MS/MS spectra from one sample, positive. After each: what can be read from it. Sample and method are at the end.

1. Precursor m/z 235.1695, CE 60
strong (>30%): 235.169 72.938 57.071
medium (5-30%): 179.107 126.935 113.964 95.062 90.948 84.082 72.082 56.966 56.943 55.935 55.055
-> Losses from the precursor: C4H8 to 179.107. By mass alone: 84.082 C5H10N+, 72.082 C4H10N+, 55.055 C4H7+. Commonly read as 84.082 (lysine or pipecolate immonium), though other structures fit. Formula: undetermined. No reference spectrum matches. Observed at 2.0 min.

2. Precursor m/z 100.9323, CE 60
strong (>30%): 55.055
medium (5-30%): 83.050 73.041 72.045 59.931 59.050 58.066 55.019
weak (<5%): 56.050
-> Formula: undetermined. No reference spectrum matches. Observed at 2.0 min.

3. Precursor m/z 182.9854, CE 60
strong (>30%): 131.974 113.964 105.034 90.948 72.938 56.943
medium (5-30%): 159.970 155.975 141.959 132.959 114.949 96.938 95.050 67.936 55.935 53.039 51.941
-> Likely inorganic or metal-containing ion. Observed at 2.0 min.

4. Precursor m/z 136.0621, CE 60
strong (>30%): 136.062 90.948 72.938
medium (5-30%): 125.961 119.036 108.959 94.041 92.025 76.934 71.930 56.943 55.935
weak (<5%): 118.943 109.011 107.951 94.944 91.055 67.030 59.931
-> Composition C5H6N5+; not identified further. Observed at 2.0 min.

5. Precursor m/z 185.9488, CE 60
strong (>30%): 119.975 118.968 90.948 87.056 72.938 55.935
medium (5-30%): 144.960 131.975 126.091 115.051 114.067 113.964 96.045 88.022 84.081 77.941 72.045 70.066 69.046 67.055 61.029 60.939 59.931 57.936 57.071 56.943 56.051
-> Likely inorganic or metal-containing ion. The spectrum may be mixed. Observed at 2.0 min.

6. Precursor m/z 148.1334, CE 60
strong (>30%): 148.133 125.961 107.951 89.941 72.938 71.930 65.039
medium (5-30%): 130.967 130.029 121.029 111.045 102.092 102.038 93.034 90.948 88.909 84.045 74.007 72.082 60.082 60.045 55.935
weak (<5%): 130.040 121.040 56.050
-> Composition C7H18NO2+; not identified further. A better scan would help confirm this. Much of the strong signal is not assigned to this ion. Observed at 2.0 min.

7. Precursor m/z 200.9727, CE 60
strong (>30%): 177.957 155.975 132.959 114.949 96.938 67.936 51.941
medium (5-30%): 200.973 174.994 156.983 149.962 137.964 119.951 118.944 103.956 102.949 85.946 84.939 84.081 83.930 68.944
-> Likely inorganic or metal-containing ion. Observed at 2.0 min.

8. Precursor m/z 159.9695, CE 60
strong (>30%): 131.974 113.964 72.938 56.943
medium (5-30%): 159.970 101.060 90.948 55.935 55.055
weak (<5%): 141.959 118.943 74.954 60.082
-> Likely inorganic or metal-containing ion. Observed at 2.1 min.

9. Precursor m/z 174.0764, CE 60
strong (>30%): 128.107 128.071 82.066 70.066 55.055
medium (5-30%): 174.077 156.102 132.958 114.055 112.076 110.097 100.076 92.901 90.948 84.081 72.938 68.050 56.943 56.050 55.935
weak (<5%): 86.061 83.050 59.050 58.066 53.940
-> Likely formula C7H11NO4 ([M+H]+, ion C7H12NO4+). The spectrum may be mixed. Observed at 2.1 min.
Assigned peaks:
- 174.077 = precursor
- 128.071 = C6H10NO2+ (CH2O2 lost)
- 114.055 = C5H8NO2+ (C2H4O2 lost)
- 112.076 = C6H10NO+ (CH2O3 lost)
- 100.076 = C5H10NO+ (C2H2O3 lost)
- 86.061 = C4H8NO+ (C3H4O3 lost)
- 84.081 = C5H10N+ (C2H2O4 lost)
- 83.050 = C5H7O+ (C2H5NO3 lost)
- 82.066 = C5H8N+ (C2H4O4 lost)
- 70.066 = C4H8N+
- 68.050 = C4H6N+
- 59.050 = C3H7O+
- 58.066 = C3H8N+
- 56.050 = C3H6N+
- 55.055 = C4H7+

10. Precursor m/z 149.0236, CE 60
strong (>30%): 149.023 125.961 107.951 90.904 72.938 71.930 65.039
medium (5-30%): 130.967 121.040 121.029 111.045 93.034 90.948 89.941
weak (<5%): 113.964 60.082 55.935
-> Likely inorganic or metal-containing ion. Observed at 2.1 min.

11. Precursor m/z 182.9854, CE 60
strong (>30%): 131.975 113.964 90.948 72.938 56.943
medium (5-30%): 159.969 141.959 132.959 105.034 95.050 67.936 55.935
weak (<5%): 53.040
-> Likely inorganic or metal-containing ion. Observed at 2.2 min.

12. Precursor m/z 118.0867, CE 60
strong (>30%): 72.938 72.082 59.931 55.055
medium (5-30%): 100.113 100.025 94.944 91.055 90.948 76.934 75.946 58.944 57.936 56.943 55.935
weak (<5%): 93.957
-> Composition C5H12NO2+; not identified further. Much of the strong signal is not assigned to this ion. Observed at 2.2 min.

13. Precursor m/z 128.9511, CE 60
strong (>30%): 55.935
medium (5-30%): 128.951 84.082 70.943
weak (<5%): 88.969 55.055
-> Likely inorganic or metal-containing ion. Observed at 2.2 min.

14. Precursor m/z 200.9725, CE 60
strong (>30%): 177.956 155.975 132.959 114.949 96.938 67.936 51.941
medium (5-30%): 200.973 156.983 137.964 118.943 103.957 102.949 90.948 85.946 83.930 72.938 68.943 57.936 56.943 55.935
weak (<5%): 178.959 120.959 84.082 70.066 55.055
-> Likely inorganic or metal-containing ion. Observed at 2.3 min.

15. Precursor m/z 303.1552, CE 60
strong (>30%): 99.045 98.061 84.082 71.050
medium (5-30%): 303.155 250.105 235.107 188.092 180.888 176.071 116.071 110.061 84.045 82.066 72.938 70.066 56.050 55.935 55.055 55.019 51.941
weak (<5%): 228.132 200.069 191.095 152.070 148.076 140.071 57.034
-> Formula candidates: C13H23N2O6+ (score 0.63, explains 64%). The first would be C13H22N2O6 as [M+H]+. Under C13H23N2O6+: assigned ions: 188.092 C8H14NO4+, 176.071 C10H10NO2+, 148.076 C9H10NO+, 140.071 C7H10NO2+, 116.071 C5H10NO2+, 110.061 C6H8NO+, 99.045 C5H7O2+, 98.061 C5H8NO+, 84.082 C5H10N+, 84.045 C4H6NO+, 82.066 C5H8N+, 71.050 C4H7O+, 70.066 C4H8N+, 57.034 C3H5O+, 56.050 C3H6N+, 55.055 C4H7+, 55.019 C3H3O+. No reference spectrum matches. Observed at 2.3 min.

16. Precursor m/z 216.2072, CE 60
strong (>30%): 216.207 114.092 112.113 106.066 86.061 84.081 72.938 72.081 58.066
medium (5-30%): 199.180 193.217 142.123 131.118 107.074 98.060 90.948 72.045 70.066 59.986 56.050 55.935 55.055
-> Likely formula C11H25N3O ([M+H]+, ion C11H26N3O+). The spectrum may be mixed. Observed at 2.3 min.
Assigned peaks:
- 216.207 = precursor
- 142.123 = C8H16NO+ (C3H10N2 lost)
- 131.118 = C6H15N2O+ (C5H11N lost)
- 114.092 = C6H12NO+
- 112.113 = C7H14N+
- 107.074 = C7H9N+•
- 106.066 = C7H8N+
- 98.060 = C5H8NO+
- 86.061 = C4H8NO+
- 84.081 = C5H10N+
- 72.081 = C4H10N+
- 72.045 = C3H6NO+
- 70.066 = C4H8N+
- 58.066 = C3H8N+
- 56.050 = C3H6N+
- 55.055 = C4H7+

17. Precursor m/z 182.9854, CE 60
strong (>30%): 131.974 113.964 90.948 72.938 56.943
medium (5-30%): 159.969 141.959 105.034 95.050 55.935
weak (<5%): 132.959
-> Likely inorganic or metal-containing ion. Observed at 2.4 min.

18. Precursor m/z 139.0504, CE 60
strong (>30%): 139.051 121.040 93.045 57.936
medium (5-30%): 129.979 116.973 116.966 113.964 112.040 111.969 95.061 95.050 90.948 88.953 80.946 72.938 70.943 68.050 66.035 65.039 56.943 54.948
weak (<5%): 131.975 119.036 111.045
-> Tentatively Urocanic acid, O=C(O)C=Cc1cnc[nH]1 (C6H6N2O2, [M+H]+). Likely class: Azoles. Observed at 2.4 min.
Chance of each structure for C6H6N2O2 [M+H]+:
- 0.53 Urocanic acid, O=C(O)C=Cc1cnc[nH]1
- 0.28 2-(2H-pyrimidin-5-ylidene)acetic acid, O=C(O)C=C1C=NCN=C1
- 0.07 2-(1H-pyrimidin-6-ylidene)acetic acid, O=C(O)C=C1C=CN=CN1
- 0.12 other
Assigned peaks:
- 139.051 = precursor
- 121.040 = C6H5N2O+ (H2O lost)
- 112.040 = C5H6NO2+ (HCN lost)
- 95.061 = C5H7N2+ (CO2 lost)
- 93.045 = C5H5N2+ (CH2O2 lost)
- 68.050 = C4H6N+ (C2HNO2 lost)
- 66.035 = C4H4N+ (C2H3NO2 lost)
- 65.039 = C5H5+ (CH2N2O2 lost)

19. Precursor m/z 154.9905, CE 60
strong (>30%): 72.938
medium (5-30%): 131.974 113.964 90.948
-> Likely inorganic or metal-containing ion. Observed at 2.6 min.

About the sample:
Sample origin: Rattus norvegicus
Mass spectrometer: Thermo Q Exactive Orbitrap
Preparation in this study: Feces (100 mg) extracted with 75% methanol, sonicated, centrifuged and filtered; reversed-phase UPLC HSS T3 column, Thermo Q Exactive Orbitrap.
This injection: time: 2 weeks; treatment: normal saline (CCl4 model control); material: feces; health: CCl4-induced liver fibrosis
Title: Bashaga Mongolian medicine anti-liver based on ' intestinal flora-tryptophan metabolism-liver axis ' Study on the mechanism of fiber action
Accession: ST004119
